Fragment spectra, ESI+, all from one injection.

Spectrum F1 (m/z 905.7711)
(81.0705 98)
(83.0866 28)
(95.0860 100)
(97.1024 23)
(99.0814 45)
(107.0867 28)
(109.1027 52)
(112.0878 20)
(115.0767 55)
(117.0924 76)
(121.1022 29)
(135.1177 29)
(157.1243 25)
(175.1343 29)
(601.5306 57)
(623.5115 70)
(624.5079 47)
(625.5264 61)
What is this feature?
Small ions: 135.1177 C10H15+, 95.0860 C7H11+, 81.0705 C6H9+. No formula scored well. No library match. tR 6.9 min.

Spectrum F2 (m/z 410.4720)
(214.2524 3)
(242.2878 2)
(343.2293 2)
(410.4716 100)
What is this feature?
The ion is C28H60N+. tR 7.2 min.

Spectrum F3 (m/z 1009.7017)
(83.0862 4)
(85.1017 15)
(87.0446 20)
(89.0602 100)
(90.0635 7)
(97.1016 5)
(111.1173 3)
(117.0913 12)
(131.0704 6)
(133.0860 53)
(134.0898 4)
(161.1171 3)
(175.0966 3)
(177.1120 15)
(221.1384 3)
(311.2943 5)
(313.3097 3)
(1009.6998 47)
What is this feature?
Small ions: 131.0704 C6H11O3+, 117.0913 C6H13O2+, 89.0602 C4H9O2+, 87.0446 C4H7O2+, 85.1017 C6H13+. No formula scored well. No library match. tR 5.9 min.

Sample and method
Listed for the study as a whole: Homo sapiens, environmental samples
Acquired on: Orbitrap (Q-Exactive)
Study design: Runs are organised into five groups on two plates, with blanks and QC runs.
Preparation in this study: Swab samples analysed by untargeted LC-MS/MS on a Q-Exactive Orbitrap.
This injection: material: swab
Accession: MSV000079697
